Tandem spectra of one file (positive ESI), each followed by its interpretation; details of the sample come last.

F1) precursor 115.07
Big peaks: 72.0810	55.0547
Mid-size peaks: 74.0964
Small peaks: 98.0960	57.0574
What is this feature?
Unassigned. tR 1012 s.

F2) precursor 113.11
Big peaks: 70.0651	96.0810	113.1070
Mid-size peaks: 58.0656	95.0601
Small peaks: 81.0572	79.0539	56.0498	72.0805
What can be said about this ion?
Unassigned. tR 1013 s.

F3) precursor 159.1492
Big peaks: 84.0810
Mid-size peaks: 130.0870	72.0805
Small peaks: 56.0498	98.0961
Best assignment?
Small ions: 84.0810 C5H10N+, 72.0805 C4H10N+, 56.0498 C3H6N+. Commonly read as 84.0810 (lysine or pipecolate immonium), though other structures fit. tR 1018 s.

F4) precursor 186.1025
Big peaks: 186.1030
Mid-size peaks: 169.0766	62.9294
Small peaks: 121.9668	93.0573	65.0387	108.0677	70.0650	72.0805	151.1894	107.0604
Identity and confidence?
Small ions: 72.0805 C4H10N+, 70.0650 C4H8N+, 65.0387 C5H5+. Commonly read as 70.0650 (proline immonium), though other structures fit. tR 1022 s.

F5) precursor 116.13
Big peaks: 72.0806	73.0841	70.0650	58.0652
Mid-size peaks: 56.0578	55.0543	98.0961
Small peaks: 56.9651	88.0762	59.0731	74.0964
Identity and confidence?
Small ions: 72.0806 C4H10N+, 58.0652 C3H8N+. tR 1019 s.

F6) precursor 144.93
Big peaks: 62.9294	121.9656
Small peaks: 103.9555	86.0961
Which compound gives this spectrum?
Reads as inorganic or metal-containing ion. Confidence 0.80. tR 1019 s.

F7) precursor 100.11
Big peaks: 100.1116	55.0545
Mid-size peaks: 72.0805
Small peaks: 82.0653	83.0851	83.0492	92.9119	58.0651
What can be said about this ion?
Small ions: 83.0851 C6H11+, 72.0805 C4H10N+. tR 1015 s.

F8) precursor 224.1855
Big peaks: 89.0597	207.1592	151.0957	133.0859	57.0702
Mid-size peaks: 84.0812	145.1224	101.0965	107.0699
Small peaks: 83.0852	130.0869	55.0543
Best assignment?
Small ions: 107.0699 C4H11O3+. tR 1017 s.

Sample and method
Organism: Homo sapiens
Instrument: Q Exactive
Preparation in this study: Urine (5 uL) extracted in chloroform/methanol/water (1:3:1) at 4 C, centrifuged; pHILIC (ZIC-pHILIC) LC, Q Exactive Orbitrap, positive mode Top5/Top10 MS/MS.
Clinical group: resistant hypertension patients
Smoking: ExSmoker
Method: pHILIC, Q Exactive, positive mode MS/MS
Extract: chloroform/methanol/water (1:3:1)
Material: urine
Data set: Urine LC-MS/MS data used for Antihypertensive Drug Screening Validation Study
